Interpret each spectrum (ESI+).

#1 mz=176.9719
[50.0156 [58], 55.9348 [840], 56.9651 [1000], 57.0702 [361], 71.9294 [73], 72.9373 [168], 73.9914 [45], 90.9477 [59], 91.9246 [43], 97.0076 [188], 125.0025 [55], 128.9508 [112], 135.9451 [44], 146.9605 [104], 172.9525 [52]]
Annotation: Likely inorganic or metal-containing ion. Elutes at 3.2 min.

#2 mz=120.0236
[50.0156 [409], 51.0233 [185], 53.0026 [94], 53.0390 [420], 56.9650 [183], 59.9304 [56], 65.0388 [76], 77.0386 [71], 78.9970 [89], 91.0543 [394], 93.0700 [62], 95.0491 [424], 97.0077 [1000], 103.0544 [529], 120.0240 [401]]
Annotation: No formula scored well. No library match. Elutes at 3.2 min.

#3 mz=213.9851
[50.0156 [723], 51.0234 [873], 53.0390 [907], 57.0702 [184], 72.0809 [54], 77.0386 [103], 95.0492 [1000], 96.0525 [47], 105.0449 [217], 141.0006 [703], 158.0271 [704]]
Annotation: No formula scored well. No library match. Elutes at 3.2 min.

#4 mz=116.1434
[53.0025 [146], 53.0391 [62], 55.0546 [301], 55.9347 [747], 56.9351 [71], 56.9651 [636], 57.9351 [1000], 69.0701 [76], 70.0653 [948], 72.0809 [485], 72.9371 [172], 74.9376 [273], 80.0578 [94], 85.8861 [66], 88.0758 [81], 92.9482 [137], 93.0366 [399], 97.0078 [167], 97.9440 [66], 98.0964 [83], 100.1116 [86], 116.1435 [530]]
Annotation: By mass alone: 100.1116 C6H14N+, 72.0809 C4H10N+. No formula scored well. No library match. Elutes at 3.3 min.

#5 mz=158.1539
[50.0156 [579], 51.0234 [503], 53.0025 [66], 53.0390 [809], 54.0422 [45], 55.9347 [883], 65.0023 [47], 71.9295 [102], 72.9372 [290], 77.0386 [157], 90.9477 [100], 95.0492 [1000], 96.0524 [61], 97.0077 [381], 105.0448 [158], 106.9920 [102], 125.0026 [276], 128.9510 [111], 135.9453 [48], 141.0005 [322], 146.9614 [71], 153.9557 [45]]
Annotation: Tentative composition C9H20NO+. The call may need more than this one scan. Much of the strong signal is not assigned to this ion. Elutes at 3.3 min.

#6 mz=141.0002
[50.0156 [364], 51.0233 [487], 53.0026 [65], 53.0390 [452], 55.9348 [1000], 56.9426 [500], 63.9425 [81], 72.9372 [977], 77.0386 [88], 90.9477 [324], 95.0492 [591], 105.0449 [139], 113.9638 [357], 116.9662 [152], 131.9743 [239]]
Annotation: Ion formula C6H5O2S+; adduct and structure open. Much of the strong signal is not assigned to this ion. Elutes at 3.3 min.

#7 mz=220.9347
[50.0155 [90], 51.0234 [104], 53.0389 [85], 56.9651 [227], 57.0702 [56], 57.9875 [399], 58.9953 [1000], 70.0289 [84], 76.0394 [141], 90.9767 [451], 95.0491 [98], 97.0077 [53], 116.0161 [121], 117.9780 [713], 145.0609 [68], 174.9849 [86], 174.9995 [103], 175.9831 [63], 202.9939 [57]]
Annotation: No formula scored well. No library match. Elutes at 3.3 min.

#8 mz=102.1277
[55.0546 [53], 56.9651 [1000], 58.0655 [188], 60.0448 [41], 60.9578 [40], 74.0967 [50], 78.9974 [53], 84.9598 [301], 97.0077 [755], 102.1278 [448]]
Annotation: Ion C6H16N+, likely [M+H]+ of C6H15N; structure open. Much of the strong signal is not assigned to this ion. Elutes at 3.3 min.

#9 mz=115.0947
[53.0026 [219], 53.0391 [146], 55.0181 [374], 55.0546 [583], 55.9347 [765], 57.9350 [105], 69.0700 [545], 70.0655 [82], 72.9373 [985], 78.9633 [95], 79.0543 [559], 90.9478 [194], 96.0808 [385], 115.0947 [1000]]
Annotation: Ion formula C6H12NO+; adduct and structure open. The selected precursor is its M+1 isotope peak. Elutes at 3.3 min.

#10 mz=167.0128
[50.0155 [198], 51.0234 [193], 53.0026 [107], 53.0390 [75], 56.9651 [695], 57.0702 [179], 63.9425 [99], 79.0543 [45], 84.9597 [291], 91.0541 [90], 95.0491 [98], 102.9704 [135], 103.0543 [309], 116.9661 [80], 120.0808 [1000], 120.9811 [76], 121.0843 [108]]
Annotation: Likely inorganic or metal-containing ion. A better scan would help confirm this. Elutes at 3.3 min.

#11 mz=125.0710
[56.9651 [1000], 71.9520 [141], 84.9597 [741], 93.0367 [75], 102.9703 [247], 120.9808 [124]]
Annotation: Tentative composition C6H9N2O+. The call may need more than this one scan. Much of the strong signal is not assigned to this ion. Elutes at 3.3 min.

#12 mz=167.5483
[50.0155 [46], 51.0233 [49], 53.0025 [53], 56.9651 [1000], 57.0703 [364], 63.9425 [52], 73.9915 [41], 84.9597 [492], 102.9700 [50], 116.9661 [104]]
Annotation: Likely inorganic or metal-containing ion. Elutes at 3.3 min.

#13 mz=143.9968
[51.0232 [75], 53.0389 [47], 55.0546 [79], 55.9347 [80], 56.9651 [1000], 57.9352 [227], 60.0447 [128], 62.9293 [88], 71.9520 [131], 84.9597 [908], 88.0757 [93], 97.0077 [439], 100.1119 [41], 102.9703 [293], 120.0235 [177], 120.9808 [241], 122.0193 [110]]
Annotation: No formula scored well. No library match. Elutes at 3.3 min.

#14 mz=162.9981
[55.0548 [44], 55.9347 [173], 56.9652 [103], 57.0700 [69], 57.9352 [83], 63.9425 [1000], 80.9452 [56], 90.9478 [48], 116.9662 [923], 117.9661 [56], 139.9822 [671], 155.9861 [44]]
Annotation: Likely inorganic or metal-containing ion. Elutes at 3.3 min.

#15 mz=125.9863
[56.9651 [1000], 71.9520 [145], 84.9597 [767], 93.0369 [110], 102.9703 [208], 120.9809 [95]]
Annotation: Likely inorganic or metal-containing ion. Elutes at 3.3 min.

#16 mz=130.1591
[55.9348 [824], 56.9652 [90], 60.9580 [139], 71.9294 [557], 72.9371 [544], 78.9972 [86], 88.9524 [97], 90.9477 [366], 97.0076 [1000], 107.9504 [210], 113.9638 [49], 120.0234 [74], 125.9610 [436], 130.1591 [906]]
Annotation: Tentative composition C8H20N+. The call may need more than this one scan. Much of the strong signal is not assigned to this ion. Elutes at 3.3 min.

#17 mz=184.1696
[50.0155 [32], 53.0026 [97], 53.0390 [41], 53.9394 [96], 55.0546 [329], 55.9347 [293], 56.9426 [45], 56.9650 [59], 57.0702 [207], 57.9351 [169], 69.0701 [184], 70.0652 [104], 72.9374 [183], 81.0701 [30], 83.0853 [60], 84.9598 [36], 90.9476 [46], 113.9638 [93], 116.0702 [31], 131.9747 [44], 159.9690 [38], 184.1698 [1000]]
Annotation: Ion C11H22NO+, likely [M+H]+ of C11H21NO; structure open. Elutes at 3.4 min.

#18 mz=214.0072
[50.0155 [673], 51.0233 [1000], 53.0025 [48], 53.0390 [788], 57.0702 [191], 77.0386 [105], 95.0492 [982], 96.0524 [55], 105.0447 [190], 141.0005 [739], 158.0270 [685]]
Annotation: No formula scored well. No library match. Elutes at 3.4 min.

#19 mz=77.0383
[50.0155 [401] <C4H2+•>, 51.0233 [1000] <C4H3+ (loss of C2H2)>, 53.0389 [173], 55.9348 [150], 56.9651 [69], 72.9371 [116], 77.0386 [125] <precursor>]
Annotation: Tentatively Phenol, Oc1ccccc1 (C6H6O, [M+H-H2O]+). Elutes at 3.4 min.
Chance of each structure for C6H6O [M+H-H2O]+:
  Phenol, Oc1ccccc1 68%
  something else 32%

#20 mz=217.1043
[50.0155 [677] <C4H2+•>, 51.0233 [1000] <C4H3+ (loss of C4H15NaO5)>, 52.0266 [130], 53.0390 [714] <C4H5+ (loss of C4H13NaO5)>, 54.0423 [108], 57.0702 [221] <C4H9+ (loss of C4H9NaO5)>, 77.0386 [46] <C6H5+ (loss of C2H13NaO5)>, 95.0491 [951] <C6H7O+ (loss of C2H11NaO4)>, 96.0527 [162], 105.0446 [151], 142.9961 [573], 160.0224 [537], 217.1053 [204] <precursor>]
Annotation: Tentative composition C8H18NaO5+. Another ion of the same compound would help confirm this. Elutes at 3.4 min.

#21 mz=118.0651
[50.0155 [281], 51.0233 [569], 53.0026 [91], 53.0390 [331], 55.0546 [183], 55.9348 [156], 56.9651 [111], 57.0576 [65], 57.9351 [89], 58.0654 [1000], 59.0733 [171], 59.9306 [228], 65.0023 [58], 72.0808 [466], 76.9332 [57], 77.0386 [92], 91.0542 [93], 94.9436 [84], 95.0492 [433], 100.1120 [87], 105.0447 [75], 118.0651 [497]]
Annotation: Ion formula C8H8N+; adduct and structure open. Elutes at 3.4 min.

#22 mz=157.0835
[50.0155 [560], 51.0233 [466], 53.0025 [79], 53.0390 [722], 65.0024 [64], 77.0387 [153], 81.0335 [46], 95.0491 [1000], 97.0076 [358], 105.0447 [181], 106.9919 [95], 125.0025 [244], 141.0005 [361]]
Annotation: Tentative composition C6H14NaO3+. The call may need more than this one scan. Elutes at 3.4 min.

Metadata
Sample origin: Homo sapiens
Instrument: Q Exactive
Sample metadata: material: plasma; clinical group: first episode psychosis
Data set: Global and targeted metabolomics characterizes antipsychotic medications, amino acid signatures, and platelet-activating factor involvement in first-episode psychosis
